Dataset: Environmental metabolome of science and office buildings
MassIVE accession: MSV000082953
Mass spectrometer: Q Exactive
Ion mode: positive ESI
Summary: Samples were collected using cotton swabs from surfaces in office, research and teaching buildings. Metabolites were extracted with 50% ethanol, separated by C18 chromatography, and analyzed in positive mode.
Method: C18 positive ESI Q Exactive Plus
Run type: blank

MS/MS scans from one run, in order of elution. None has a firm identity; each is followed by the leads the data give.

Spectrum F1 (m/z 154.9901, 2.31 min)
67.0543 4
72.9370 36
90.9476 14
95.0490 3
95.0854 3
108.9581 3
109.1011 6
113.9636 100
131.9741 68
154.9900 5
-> Likely inorganic or metal-containing ion. (p = 0.80)

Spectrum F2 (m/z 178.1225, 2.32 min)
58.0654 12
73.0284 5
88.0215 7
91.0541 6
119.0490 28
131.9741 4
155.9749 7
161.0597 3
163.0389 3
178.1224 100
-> Ion C11H16NO+, likely [M+H]+ of C11H15NO; structure open. (p = 0.82).
Fragment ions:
- m/z 178.1224 C11H16NO+ precursor
- m/z 119.0490 C8H7O+
- m/z 91.0541 C7H7+
- m/z 58.0654 C3H8N+

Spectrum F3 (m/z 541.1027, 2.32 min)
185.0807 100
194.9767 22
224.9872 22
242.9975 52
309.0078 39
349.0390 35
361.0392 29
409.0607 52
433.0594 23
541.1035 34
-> Neutral losses: C5H8O4 to 409.0607, C6H12O6 to 361.0392. Formula candidates: C19H25O18+ (score 0.83, explains 95%). If right, neutral C19H24O18, [M+H]+. Under C19H25O18+: main product ions: 409.0607 C14H17O14+, 361.0392 C13H13O12+, 349.0390 C12H13O12+, 309.0078 C9H9O12+, 242.9975 C5H7O11+, 224.9872 C5H5O10+, 194.9767 C4H3O9+, 185.0807 C9H13O4+.

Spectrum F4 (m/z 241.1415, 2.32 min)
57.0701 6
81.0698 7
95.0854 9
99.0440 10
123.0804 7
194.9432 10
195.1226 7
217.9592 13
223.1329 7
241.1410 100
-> By mass alone: 123.0804 C8H11O+, 99.0440 C5H7O2+, 95.0854 C7H11+, 81.0698 C6H9+, 57.0701 C4H9+.

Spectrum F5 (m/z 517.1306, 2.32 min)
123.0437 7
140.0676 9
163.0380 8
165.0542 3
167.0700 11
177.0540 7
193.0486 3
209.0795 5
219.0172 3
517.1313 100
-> Best ion formula, uncertain: C23H26NaO12+. A better scan would help confirm this. (p = 0.75).
Fragment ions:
- m/z 517.1313 C23H26NaO12+ precursor
- m/z 193.0486 C10H9O4+
- m/z 177.0540 C10H9O3+
- m/z 167.0700 C9H11O3+
- m/z 165.0542 C9H9O3+
- m/z 163.0380 C9H7O3+
- m/z 123.0437 C7H7O2+

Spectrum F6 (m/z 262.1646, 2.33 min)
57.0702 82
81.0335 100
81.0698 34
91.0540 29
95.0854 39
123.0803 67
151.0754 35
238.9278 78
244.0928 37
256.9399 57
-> Best ion formula, uncertain: C12H24NO5+. (p = 0.78).
Fragment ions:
- m/z 151.0754 C9H11O2+
- m/z 123.0803 C8H11O+
- m/z 95.0854 C7H11+
- m/z 91.0540 C7H7+
- m/z 81.0698 C6H9+
- m/z 81.0335 C5H5O+
- m/z 57.0702 C4H9+

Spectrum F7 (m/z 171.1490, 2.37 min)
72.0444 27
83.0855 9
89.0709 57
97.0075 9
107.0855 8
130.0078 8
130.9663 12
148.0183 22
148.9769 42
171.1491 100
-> [M+H]+ of C9H18N2O; a weak lead is 3-Cyclohexyl-1,1-dimethylurea, CN(C)C(=O)NC1CCCCC1 or something close to it.

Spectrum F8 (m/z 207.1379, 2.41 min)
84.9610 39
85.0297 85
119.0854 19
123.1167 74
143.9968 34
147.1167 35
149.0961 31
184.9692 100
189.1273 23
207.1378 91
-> The ion is C13H19O2+. A better scan would help confirm this.

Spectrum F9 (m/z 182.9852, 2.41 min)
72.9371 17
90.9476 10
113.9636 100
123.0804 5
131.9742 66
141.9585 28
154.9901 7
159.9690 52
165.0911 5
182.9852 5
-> Likely inorganic or metal-containing ion. (p = 0.80)

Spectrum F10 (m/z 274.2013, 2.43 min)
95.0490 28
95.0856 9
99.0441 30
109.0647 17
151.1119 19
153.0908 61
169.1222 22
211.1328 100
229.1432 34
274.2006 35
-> Ion C14H28NO4+, likely [M+NH4]+ of C14H24O4; structure open. (p = 0.75).
Fragment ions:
- m/z 274.2006 C14H28NO4+ precursor
- m/z 229.1432 C12H21O4+
- m/z 211.1328 C12H19O3+
- m/z 169.1222 C10H17O2+
- m/z 109.0647 C7H9O+
- m/z 99.0441 C5H7O2+
- m/z 95.0856 C7H11+
- m/z 95.0490 C6H7O+

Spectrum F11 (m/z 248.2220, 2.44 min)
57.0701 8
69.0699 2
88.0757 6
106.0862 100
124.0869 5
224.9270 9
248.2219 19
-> Ion C13H30NO3+, likely [M+H]+ of C13H29NO3; structure open. Likely class: Organonitrogen compounds. (p = 0.82).
Fragment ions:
- m/z 248.2219 C13H30NO3+ precursor
- m/z 106.0862 C4H12NO2+
- m/z 88.0757 C4H10NO+
- m/z 57.0701 C4H9+

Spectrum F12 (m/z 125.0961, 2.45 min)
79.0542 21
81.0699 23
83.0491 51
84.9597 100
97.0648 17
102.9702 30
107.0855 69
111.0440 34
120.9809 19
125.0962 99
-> Ion C8H13O+, likely [M+H]+ of C8H12O; structure open. (p = 0.75).
Fragment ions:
- m/z 125.0962 C8H13O+ precursor
- m/z 107.0855 C8H11+
- m/z 97.0648 C6H9O+
- m/z 83.0491 C5H7O+
- m/z 81.0699 C6H9+
- m/z 79.0542 C6H7+
Ranked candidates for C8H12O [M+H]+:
- 3,5-Dimethyl-2-cyclohexen-1-one, CC1=CC(=O)CC(C)C1 6%
- 3,4-dimethylcyclohex-2-en-1-one, CC1=CC(=O)CCC1C 6%
- 2,5-dimethylcyclohex-2-en-1-one, CC1=CCC(C)CC1=O 5%
- none of these 83%

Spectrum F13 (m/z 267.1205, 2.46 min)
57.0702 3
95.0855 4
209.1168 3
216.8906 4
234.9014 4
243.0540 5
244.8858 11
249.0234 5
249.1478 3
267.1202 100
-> Best ion formula, uncertain: C12H20NaO5+. A better scan would help confirm this.

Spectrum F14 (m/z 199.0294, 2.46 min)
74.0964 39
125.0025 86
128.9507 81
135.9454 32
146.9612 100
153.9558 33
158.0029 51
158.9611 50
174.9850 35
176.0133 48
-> Unassigned.

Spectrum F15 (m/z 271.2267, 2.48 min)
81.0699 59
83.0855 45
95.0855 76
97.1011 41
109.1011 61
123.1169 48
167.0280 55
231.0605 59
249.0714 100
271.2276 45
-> Best ion formula, uncertain: C16H31O3+. (p = 0.79).
Fragment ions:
- m/z 271.2276 C16H31O3+ precursor
- m/z 123.1169 C9H15+
- m/z 109.1011 C8H13+
- m/z 97.1011 C7H13+
- m/z 95.0855 C7H11+
- m/z 83.0855 C6H11+
- m/z 81.0699 C6H9+

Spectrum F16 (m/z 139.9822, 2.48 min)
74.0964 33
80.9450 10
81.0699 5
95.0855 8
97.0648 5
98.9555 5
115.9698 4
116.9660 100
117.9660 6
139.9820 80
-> Likely inorganic or metal-containing ion. (p = 0.80)

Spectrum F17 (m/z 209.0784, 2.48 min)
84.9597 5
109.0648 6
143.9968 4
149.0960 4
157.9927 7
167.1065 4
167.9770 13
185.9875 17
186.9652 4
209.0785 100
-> The ion is C9H14NaO4+. This ion alone may not settle the call.

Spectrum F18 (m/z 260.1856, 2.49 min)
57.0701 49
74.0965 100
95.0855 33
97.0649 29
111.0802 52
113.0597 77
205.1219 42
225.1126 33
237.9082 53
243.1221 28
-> Best ion formula, uncertain: C13H26NO4+. (p = 0.83).
Fragment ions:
- m/z 113.0597 C6H9O2+
- m/z 111.0802 C7H11O+
- m/z 97.0649 C6H9O+
- m/z 95.0855 C7H11+
- m/z 74.0965 C4H12N+
- m/z 57.0701 C4H9+

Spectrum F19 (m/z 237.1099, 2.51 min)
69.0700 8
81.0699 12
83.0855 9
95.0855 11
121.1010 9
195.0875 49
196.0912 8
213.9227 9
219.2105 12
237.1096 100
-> Best ion formula, uncertain: C11H18NaO4+. This ion alone may not settle the call. (p = 0.69).
Fragment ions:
- m/z 237.1096 C11H18NaO4+ precursor
- m/z 95.0855 C7H11+
- m/z 83.0855 C6H11+
- m/z 81.0699 C6H9+
- m/z 69.0700 C5H9+

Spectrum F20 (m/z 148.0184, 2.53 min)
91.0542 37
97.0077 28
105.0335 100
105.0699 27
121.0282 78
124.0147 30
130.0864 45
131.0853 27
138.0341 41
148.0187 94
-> Not annotated.

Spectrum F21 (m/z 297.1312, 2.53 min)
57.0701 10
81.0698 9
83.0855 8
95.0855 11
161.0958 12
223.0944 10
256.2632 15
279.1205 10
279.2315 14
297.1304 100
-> Best ion formula, uncertain: C13H22NaO6+. This ion alone may not settle the call. (p = 0.68).
Fragment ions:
- m/z 297.1304 C13H22NaO6+ precursor
- m/z 279.1205 C13H20NaO5+
- m/z 223.0944 C10H16NaO4+
- m/z 161.0958 C11H13O+
- m/z 95.0855 C7H11+
- m/z 83.0855 C6H11+
- m/z 81.0698 C6H9+
- m/z 57.0701 C4H9+

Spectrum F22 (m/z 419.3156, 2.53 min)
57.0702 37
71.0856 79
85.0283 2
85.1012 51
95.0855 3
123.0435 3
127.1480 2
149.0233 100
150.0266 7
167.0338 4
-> Ion C26H43O4+, likely [M+H]+ of C26H42O4; structure open. (p = 0.98).
Fragment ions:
- m/z 149.0233 C8H5O3+
- m/z 85.1012 C6H13+
- m/z 71.0856 C5H11+
- m/z 57.0702 C4H9+
Ranked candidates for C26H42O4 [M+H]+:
- Diisononyl phthalate, CC(C)CCCCCCOC(=O)c1ccccc1C(=O)OCCCCCCC(C)C 30%
- Bis(3,5,5-trimethylhexyl) phthalate, CC(CCOC(=O)c1ccccc1C(=O)OCCC(C)CC(C)(C)C)CC(C)(C)C 5%
- bis(2,4-dimethylheptyl) benzene-1,2-dicarboxylate, CCCC(C)CC(C)COC(=O)c1ccccc1C(=O)OCC(C)CC(C)CCC 3%
- none of these 62%

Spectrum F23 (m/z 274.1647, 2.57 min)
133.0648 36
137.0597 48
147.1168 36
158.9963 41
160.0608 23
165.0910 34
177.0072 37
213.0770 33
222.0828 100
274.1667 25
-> The ion is C13H24NO5+. (p = 0.93).
Fragment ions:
- m/z 274.1667 C13H24NO5+ precursor
- m/z 165.0910 C10H13O2+
- m/z 160.0608 C6H10NO4+
- m/z 147.1168 C11H15+
- m/z 137.0597 C8H9O2+
- m/z 133.0648 C9H9O+

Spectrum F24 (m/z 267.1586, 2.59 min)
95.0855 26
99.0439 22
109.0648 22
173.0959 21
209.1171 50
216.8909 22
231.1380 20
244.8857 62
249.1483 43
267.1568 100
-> Ion C15H23O4+, likely [M+H]+ of C15H22O4; structure open. A better scan would help confirm this. (p = 0.76).
Fragment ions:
- m/z 267.1568 C15H23O4+ precursor
- m/z 249.1483 C15H21O3+
- m/z 231.1380 C15H19O2+
- m/z 209.1171 C12H17O3+
- m/z 173.0959 C12H13O+
- m/z 109.0648 C7H9O+
- m/z 99.0439 C5H7O2+
- m/z 95.0855 C7H11+

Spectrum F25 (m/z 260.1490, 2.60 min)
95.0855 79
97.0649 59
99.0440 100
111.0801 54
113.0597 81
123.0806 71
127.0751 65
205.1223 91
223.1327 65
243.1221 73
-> Ion C12H22NO5+, likely [M+H]+ of C12H21NO5; structure open. Likely class: Carboxylic acids and derivatives. A better scan would help confirm this. (p = 0.78).
Fragment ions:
- m/z 243.1221 C12H19O5+
- m/z 127.0751 C7H11O2+
- m/z 123.0806 C8H11O+
- m/z 113.0597 C6H9O2+
- m/z 111.0801 C7H11O+
- m/z 99.0440 C5H7O2+
- m/z 97.0649 C6H9O+
- m/z 95.0855 C7H11+
Ranked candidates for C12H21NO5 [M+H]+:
- CC(O)C(NC(=O)C1C(C)OC(C)C1C)C(=O)O 14%
- CCCCCCC(=O)C(=O)NC(C(=O)O)C(C)O (in silico) 3%
- none of these 83%

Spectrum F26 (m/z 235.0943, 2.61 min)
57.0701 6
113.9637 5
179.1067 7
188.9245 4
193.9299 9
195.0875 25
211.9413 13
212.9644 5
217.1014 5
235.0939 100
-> The ion is C11H16NaO4+. This ion alone may not settle the call.

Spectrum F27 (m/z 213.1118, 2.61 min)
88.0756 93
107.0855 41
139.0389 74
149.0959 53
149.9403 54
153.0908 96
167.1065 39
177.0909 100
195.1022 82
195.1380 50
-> Ion C11H17O4+, likely [M+H]+ of C11H16O4; structure open. (p = 0.81).
Fragment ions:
- m/z 195.1022 C11H15O3+
- m/z 177.0909 C11H13O2+
- m/z 167.1065 C10H15O2+
- m/z 153.0908 C9H13O2+
- m/z 149.0959 C10H13O+
- m/z 139.0389 C7H7O3+
- m/z 107.0855 C8H11+

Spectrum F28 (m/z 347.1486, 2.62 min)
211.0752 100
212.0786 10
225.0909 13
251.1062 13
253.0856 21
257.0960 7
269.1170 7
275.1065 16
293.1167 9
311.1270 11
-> [M+H]+ of C19H22O6; a weak lead is Oc1ccc2cc1-c1cc(ccc1O)CC(O)C(O)CC(O)C(O)C2 or something close to it. (p = 0.51).
Fragment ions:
- m/z 311.1270 C19H19O4+
- m/z 293.1167 C19H17O3+
- m/z 275.1065 C19H15O2+
- m/z 269.1170 C17H17O3+
- m/z 257.0960 C19H13O+
- m/z 253.0856 C16H13O3+
- m/z 251.1062 C17H15O2+
- m/z 225.0909 C15H13O2+
- m/z 211.0752 C14H11O2+
Ranked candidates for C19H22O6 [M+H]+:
- Oc1ccc2cc1-c1cc(ccc1O)CC(O)C(O)CC(O)C(O)C2 35%
- Oc1ccc2cc1-c1cc(ccc1O)CC(O)C(O)C(O)CC(O)C2 11%
- none of these 54%

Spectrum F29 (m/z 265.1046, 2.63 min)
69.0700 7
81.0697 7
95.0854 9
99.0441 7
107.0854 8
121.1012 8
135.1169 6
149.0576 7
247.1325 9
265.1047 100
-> Best ion formula, uncertain: C12H18NaO5+. (p = 0.81).
Fragment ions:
- m/z 265.1047 C12H18NaO5+ precursor
- m/z 149.0576 C7H10NaO2+
- m/z 135.1169 C10H15+
- m/z 107.0854 C8H11+
- m/z 99.0441 C5H7O2+
- m/z 95.0854 C7H11+
- m/z 81.0697 C6H9+
- m/z 69.0700 C5H9+

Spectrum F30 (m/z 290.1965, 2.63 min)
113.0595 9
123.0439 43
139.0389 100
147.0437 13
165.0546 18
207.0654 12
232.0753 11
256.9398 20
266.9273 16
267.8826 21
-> Best ion formula, uncertain: C14H28NO5+. This ion alone may not settle the call. (p = 0.72).
Fragment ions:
- m/z 147.0437 C9H7O2+
- m/z 139.0389 C7H7O3+
- m/z 123.0439 C7H7O2+
- m/z 113.0595 C6H9O2+
